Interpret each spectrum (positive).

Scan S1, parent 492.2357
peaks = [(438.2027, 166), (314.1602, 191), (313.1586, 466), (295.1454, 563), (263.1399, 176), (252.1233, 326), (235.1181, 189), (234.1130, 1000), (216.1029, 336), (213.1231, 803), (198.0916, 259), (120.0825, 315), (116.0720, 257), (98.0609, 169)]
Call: Precursor loses 3 H2O to 438.2027. Fragments with one fitting formula: 98.0609 C5H8NO+. Retention 2.6 min.

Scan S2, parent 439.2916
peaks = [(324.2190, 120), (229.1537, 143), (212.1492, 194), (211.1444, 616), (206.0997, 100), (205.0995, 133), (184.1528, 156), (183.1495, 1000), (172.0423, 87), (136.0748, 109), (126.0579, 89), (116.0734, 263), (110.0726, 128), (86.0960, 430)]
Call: Best ion formula, uncertain: C22H39N4O5+. Retention 2.7 min.
Peaks: 86.0960 = C5H12N+; 136.0748 = C8H10NO+; 183.1495 = C10H19N2O+; 211.1444 = C11H19N2O2+; 229.1537 = C11H21N2O3+; 324.2190 = C21H28N2O+•

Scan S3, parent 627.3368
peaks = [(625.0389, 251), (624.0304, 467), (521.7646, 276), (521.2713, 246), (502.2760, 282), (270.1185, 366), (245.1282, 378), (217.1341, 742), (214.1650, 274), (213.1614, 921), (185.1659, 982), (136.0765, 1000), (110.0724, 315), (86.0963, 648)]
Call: Fragments with one fitting formula: 136.0765 C8H10NO+, 86.0963 C5H12N+. Possible markers: 136.0765 (tyrosine immonium), 86.0963 (leucine or isoleucine immonium). Retention 2.7 min.

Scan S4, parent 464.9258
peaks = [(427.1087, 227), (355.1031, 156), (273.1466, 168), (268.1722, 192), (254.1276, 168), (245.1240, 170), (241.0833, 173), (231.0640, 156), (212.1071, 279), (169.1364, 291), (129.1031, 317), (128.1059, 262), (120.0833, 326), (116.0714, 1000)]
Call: Fragments with one fitting formula: 129.1031 C6H13N2O+, 116.0714 C5H10NO2+. Retention 2.7 min.

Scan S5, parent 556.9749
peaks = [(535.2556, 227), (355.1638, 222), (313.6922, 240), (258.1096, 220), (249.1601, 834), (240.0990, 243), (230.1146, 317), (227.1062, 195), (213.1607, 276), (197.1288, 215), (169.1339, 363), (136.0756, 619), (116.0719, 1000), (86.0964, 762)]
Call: Fragments with one fitting formula: 169.1339 C9H17N2O+, 86.0964 C5H12N+. Possible markers: 86.0964 (leucine or isoleucine immonium). Retention 2.8 min.

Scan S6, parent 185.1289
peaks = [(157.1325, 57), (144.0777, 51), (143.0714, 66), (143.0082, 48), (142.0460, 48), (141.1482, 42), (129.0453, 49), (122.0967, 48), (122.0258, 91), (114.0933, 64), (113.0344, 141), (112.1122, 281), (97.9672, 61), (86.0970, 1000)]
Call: Likely formula C9H16N2O2 ([M+H]+, ion C9H17N2O2+). Likely class: Carboxylic acids and derivatives. Retention 2.4 min.
Chance of each structure for C9H16N2O2 [M+H]+: 0.19 3-methyl-6-(2-methylpropyl)piperazine-2,5-dione, CC(C)CC1NC(=O)C(C)NC1=O; 0.11 3-[(2S)-Butan-2-yl]-6-methylpiperazine-2,5-dione, CCC(C)C1NC(=O)C(C)NC1=O; 0.70 not listed
Peaks: 86.0970 = C5H12N+ (loss of C4H5NO2); 112.1122 = C7H14N+ (loss of C2H3NO2); 113.0344 = C4H5N2O2+ (loss of C5H12); 122.0967 = C8H12N+ (loss of CH5NO2)

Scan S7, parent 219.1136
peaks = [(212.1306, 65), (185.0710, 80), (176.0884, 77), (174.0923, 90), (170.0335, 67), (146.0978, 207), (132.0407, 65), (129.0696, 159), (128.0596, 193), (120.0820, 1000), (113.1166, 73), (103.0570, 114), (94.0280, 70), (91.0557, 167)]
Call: Best ion formula, uncertain: C12H15N2O2+. Retention 2.6 min.

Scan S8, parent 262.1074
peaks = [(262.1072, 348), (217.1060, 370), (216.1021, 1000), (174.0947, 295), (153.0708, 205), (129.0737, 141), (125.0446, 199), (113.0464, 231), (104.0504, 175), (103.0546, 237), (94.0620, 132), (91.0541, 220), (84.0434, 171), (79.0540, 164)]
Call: Likely formula C14H15NO4 ([M+H]+, ion C14H16NO4+). Retention 2.8 min.
Peaks: 79.0540 = C6H7+; 84.0434 = C4H6NO+; 91.0541 = C7H7+; 103.0546 = C8H7+; 104.0504 = C7H6N+; 153.0708 = C12H9+; 216.1021 = C13H14NO2+ (loss of CH2O2); 262.1072 = precursor

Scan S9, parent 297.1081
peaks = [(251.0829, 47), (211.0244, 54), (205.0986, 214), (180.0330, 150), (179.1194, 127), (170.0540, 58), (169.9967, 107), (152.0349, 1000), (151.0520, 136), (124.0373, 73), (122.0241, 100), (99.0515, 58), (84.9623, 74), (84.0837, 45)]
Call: Best ion formula, uncertain: C13H17N2O6+. Retention 2.7 min.
Chance of each structure for C13H16N2O6 [M+H]+: 0.15 CC(C)(C)OC(=O)NC(C(=O)O)c1ccc([N+](=O)[O-])cc1; 0.85 not listed
Peaks: 122.0241 = C6H4NO2+; 152.0349 = C7H6NO3+; 211.0244 = C9H7O6+ (loss of C4H10N2)

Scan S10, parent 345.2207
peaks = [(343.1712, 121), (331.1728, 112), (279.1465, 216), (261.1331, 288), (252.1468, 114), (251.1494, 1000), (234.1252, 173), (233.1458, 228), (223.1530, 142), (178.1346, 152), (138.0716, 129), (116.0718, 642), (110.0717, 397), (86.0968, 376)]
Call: Fragments with one fitting formula: 86.0968 C5H12N+. Possible markers: 86.0968 (leucine or isoleucine immonium). Retention 2.7 min.

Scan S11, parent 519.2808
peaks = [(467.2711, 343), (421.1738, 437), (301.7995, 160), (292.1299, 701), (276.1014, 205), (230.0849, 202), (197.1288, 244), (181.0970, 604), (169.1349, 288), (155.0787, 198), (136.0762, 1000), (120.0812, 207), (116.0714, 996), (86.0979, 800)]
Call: Fragments with one fitting formula: 136.0762 C8H10NO+, 120.0812 C8H10N+, 116.0714 C5H10NO2+. Possible markers: 136.0762 (tyrosine immonium), 120.0812 (phenylalanine immonium). Retention 2.7 min.

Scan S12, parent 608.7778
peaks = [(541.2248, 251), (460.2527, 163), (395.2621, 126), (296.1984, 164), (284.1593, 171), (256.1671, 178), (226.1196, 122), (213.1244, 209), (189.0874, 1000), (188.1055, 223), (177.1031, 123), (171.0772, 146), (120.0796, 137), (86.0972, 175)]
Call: Fragments with one fitting formula: 86.0972 C5H12N+. Possible markers: 86.0972 (leucine or isoleucine immonium). Retention 2.5 min.

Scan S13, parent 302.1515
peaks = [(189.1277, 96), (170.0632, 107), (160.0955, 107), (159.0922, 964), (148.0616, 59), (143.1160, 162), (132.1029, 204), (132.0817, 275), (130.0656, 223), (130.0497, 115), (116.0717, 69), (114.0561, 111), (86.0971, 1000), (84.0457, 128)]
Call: Likely trp-pro, NC(Cc1c[nH]c2ccccc12)C(=O)N1CCCC1C(=O)O or a close isomer (C16H19N3O3, [M+H]+). Likely class: Carboxylic acids and derivatives. Retention 2.5 min.
Chance of each structure for C16H19N3O3 [M+H]+: 0.74 trp-pro, NC(Cc1c[nH]c2ccccc12)C(=O)N1CCCC1C(=O)O; 0.26 not listed
Peaks: 86.0971 = C5H12N+; 130.0497 = C5H8NO3+; 130.0656 = C9H8N+; 132.0817 = C9H10N+; 132.1029 = C6H14NO2+; 159.0922 = C10H11N2+; 189.1277 = C13H17O+

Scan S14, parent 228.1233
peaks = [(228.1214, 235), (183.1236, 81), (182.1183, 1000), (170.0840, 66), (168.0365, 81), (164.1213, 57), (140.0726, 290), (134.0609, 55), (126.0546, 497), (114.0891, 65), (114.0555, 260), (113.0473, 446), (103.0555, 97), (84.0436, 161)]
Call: Likely formula C11H17NO4 ([M+H]+, ion C11H18NO4+). Likely class: Carboxylic acids and derivatives. Retention 2.7 min.
Peaks: 84.0436 = C4H6NO+; 114.0555 = C5H8NO2+; 126.0546 = C6H8NO2+; 134.0609 = C8H8NO+ (loss of C3H10O3); 182.1183 = C10H16NO2+ (loss of CH2O2); 228.1214 = precursor

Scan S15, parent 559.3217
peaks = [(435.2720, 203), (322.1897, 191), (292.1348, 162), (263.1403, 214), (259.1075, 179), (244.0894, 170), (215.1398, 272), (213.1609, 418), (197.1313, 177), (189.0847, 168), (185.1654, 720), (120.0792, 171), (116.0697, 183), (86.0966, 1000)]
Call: Fragments with one fitting formula: 116.0697 C5H10NO2+, 86.0966 C5H12N+. Possible markers: 86.0966 (leucine or isoleucine immonium). Retention 2.8 min.

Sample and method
Sample origin: Prevotella buccae
Instrument: maXis
Time: 72 h anaerobic incubation
Medium: fecal culture medium with bile salts
Material: bacterial culture
Method: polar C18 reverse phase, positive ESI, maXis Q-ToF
Strain: Prevotella buccae D17
Extract: methanol
Title: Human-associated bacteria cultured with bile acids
